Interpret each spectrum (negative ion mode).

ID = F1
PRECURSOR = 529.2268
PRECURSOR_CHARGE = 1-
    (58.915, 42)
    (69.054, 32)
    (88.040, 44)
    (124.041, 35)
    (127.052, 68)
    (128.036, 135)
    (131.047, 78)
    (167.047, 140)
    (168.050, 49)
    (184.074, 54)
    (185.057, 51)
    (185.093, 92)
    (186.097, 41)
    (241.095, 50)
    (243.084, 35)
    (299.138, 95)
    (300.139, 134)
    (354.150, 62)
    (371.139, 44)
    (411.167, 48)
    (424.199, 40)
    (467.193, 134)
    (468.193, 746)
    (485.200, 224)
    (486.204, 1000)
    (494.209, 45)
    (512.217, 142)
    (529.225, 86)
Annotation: The ion is C21H33N6O10-. This scan alone may not settle the call. Eluted at 1.6 min. Collision energy 30.

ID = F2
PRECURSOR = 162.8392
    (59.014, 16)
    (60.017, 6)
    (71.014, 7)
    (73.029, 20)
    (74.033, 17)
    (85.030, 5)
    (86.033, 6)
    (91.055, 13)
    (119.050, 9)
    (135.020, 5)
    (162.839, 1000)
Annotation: No formula scored well. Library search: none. Eluted at 1.6 min. Collision energy 30.

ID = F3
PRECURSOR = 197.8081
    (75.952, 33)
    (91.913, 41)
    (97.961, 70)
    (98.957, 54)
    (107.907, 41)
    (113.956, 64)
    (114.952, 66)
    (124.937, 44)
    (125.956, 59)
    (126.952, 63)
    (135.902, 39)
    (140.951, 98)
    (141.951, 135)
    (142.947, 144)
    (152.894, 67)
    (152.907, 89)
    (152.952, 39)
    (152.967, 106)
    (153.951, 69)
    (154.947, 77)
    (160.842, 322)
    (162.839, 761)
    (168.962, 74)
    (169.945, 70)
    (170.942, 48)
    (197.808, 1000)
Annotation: Reads as inorganic or metal-containing ion. (p = 0.80). Eluted at 1.6 min. Collision energy 30.

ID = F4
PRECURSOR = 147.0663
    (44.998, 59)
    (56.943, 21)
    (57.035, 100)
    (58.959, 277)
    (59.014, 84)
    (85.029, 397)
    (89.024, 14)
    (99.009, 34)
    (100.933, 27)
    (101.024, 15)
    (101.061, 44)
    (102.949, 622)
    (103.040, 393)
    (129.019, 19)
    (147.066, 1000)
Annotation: The ion is C6H11O4-. (p = 0.98). Eluted at 1.6 min. Collision energy 30.
Annotated peaks: m/z 44.998 CHO2-; m/z 57.035 C3H5O- (loss of C3H6O3); m/z 59.014 C2H3O2- (loss of C4H8O2); m/z 85.029 C4H5O2- (loss of C2H6O2); m/z 99.009 C4H3O3- (loss of C2H8O); m/z 101.061 C5H9O2- (loss of CH2O2); m/z 103.040 C4H7O3- (loss of C2H4O); m/z 147.066 C6H11O4- (precursor)

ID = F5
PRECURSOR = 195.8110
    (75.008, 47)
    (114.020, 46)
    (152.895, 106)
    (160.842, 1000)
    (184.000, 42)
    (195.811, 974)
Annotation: Reads as inorganic or metal-containing ion. (p = 0.65). Eluted at 1.6 min. Collision energy 30.

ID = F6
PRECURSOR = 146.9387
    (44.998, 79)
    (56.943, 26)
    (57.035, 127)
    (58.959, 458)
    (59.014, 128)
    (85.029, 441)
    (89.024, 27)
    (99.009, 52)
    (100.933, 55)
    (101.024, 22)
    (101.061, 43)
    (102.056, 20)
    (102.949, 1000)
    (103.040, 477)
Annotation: Probably not a sample metabolite as such: iron adduct ion, FeC2H3O4-. This scan alone may not settle the call. (p = 0.95) The spectrum may be mixed. Eluted at 1.6 min. Collision energy 30.

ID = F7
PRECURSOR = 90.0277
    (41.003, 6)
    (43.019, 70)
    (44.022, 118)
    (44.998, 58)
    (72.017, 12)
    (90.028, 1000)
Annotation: The ion is C3H5O3-. The selected precursor is its M+1 isotope peak. (p = 0.98). Eluted at 1.6 min. Collision energy 30.

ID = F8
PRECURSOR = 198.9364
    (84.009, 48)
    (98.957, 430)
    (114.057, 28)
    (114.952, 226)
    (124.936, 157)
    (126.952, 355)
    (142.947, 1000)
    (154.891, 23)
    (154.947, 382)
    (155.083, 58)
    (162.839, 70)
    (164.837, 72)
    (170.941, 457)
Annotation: Reads as inorganic or metal-containing ion. (p = 0.80). Eluted at 1.6 min. Collision energy 30.

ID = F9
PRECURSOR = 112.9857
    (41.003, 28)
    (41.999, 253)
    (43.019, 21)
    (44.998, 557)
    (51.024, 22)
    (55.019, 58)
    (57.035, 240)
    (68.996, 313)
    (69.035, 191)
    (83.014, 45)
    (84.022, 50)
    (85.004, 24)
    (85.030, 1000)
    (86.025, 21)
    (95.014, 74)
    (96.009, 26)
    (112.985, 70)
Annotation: The ion is C2F3O2-. Much of the strong signal is not assigned to this ion. The spectrum may be mixed. Eluted at 1.7 min. Collision energy 30.

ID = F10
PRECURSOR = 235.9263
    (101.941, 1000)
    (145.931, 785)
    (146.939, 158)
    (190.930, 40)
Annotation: Reads as inorganic or metal-containing ion. (p = 0.80). Eluted at 1.7 min. Collision energy 30.

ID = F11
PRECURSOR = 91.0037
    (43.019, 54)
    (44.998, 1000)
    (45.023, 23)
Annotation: The ion is C2H3O4-. This scan alone may not settle the call. (p = 0.93). Eluted at 1.7 min. Collision energy 30.
Annotated peaks: m/z 44.998 CHO2- (loss of CH2O2)

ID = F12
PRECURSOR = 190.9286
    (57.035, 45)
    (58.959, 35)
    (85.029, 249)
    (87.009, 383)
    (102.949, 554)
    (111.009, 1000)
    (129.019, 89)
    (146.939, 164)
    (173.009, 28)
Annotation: Reads as inorganic or metal-containing ion. (p = 0.80) The spectrum may be mixed. Eluted at 1.7 min. Collision energy 30.

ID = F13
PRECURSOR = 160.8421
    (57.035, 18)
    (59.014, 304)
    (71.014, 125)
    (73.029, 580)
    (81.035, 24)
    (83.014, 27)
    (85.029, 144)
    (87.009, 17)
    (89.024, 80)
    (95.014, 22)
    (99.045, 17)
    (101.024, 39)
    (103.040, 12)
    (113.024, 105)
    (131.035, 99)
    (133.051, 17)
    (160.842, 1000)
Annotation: No formula scored well. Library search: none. The spectrum may be mixed. Eluted at 1.7 min. Collision energy 30.

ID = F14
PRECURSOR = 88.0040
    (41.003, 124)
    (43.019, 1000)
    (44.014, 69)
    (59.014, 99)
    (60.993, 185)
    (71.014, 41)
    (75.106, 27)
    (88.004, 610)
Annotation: Mass differences fit HCN to 60.993. Low-mass fragments fit 41.003 C2HO-. No formula scored well. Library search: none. Eluted at 1.7 min. Collision energy 30.

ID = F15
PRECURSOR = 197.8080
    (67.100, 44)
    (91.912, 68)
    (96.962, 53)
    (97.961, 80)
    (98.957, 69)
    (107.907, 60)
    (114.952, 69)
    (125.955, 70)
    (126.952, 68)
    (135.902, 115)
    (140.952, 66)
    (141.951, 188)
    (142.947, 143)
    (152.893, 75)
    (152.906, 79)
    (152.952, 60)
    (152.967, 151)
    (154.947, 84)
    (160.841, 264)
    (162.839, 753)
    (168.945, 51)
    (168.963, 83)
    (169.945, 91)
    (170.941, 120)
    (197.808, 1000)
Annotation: Reads as inorganic or metal-containing ion. (p = 0.65) The spectrum may be mixed. Eluted at 1.7 min. Collision energy 30.

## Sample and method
Organism: Lacticaseibacillus casei
Acquired on: Thermo Orbitrap Exploris 120
Study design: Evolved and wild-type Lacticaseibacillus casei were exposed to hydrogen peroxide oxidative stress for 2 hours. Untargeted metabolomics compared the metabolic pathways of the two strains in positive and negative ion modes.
Sample metadata: material: bacterial cells; medium: MRS; treatment: hydrogen peroxide oxidative stress; method: negative ion mode, reversed phase; time: 2 hours; dose: 1.5 mM; genotype: evolved strain
Study: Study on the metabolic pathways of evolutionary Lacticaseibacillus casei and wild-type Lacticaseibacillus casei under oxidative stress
